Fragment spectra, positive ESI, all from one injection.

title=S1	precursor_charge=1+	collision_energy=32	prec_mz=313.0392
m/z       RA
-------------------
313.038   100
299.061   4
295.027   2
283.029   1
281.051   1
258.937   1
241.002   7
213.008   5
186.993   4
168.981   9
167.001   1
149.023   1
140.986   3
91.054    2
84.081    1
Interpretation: Fragments with one fitting formula: 91.054 C7H7+, 84.081 C5H10N+. Possible markers: 91.054 (benzyl or tropylium). Formula: undetermined. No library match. Retention 67 s.

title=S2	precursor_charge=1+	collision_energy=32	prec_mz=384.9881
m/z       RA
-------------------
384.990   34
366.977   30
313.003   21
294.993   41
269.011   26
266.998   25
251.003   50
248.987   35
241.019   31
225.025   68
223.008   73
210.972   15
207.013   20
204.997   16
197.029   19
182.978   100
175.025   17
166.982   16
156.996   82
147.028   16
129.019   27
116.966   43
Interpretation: Precursor loses H2O to 366.977. Fragments with one fitting formula: 129.019 C5H5O4+. Formula: undetermined. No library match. Retention 74 s.

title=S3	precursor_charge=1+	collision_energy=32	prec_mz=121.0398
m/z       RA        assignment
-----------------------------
121.040   100       precursor
111.022   1
93.045    32        C5H5N2+ (loss of CO)
84.960    4
78.997    1
66.034    1
Interpretation: Likely formula C6H4N2O ([M+H]+, ion C6H5N2O+). Retention 62 s.

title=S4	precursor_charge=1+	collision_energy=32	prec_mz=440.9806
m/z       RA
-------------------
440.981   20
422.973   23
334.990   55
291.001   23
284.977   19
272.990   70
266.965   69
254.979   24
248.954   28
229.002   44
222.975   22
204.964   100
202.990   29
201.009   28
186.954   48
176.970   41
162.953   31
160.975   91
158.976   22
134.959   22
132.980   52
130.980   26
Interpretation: Likely inorganic or metal-containing ion. Retention 70 s.

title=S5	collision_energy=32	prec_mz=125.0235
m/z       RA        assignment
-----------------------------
125.024   75        precursor
109.040   3
108.082   3
108.045   9
98.035    5
97.077    3
97.050    3
97.028    8         C5H5O2+ (loss of CO)
95.013    8         C5H3O2+ (loss of CH2O)
84.044    9
83.061    3
82.065    9
81.053    6
80.050    9
79.055    3
70.065    3
70.040    3
69.034    100       C4H5O+ (loss of C2O2)
68.998    3
56.965    3
55.029    4
53.039    11        C4H5+ (loss of C2O3)
Interpretation: Ion formula probably C6H5O3+. This ion alone may not settle the call. The spectrum may be mixed. Retention 71 s.

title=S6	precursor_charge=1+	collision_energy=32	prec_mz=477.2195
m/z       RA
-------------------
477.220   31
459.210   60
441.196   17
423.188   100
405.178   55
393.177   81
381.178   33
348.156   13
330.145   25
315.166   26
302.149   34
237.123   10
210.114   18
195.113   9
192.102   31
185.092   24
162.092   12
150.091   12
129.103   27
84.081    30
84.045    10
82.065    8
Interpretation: Precursor loses H2O to 459.210, 3 H2O to 423.188. Fragments with one fitting formula: 150.091 C9H12NO+, 129.103 C6H13N2O+, 84.081 C5H10N+, 84.045 C4H6NO+, 82.065 C5H8N+. Possible markers: 84.081 (lysine or pipecolate immonium). Formula: undetermined. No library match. Retention 63 s.

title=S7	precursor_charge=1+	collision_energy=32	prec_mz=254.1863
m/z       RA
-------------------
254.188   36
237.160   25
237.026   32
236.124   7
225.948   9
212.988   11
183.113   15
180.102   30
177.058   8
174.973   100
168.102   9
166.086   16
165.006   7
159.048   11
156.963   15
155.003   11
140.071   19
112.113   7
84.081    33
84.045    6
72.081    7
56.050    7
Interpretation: Precursor loses NH3 to 237.160. Fragments with one fitting formula: 140.071 C7H10NO2+, 112.113 C7H14N+, 84.081 C5H10N+, 84.045 C4H6NO+, 72.081 C4H10N+, 56.050 C3H6N+. Possible markers: 84.081 (lysine or pipecolate immonium). Formula: undetermined. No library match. Retention 66 s.

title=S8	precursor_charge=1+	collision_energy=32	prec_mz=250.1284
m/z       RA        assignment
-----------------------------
241.033   6
232.119   73        C10H18NO5+ (loss of H2O)
232.029   6
214.107   49        C10H16NO4+ (loss of 2 H2O)
204.123   21        C9H18NO4+ (loss of CH2O2)
204.033   39
186.112   66        C9H16NO3+ (loss of CH2O2 + H2O)
186.022   100
172.096   4
168.102   24        C9H14NO2+ (loss of CH6O4)
158.027   15
151.984   5
150.092   5         C9H12NO+
140.016   13
131.058   8
130.052   9
128.035   6         C5H6NO3+
126.091   4         C7H12NO+
112.022   8
84.081    6         C5H10N+
84.045    18        C4H6NO+
72.081    11        C4H10N+
Interpretation: Composition C10H20NO6+; not identified further. This ion alone may not settle the call. Retention 72 s.

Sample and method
Organism or sample type: Homo sapiens
Acquired on: Thermo Q Exactive HF-X Orbitrap
Material: seminal plasma
Birth outcome: Not-live birth
Clinical group: low semen quality
Sample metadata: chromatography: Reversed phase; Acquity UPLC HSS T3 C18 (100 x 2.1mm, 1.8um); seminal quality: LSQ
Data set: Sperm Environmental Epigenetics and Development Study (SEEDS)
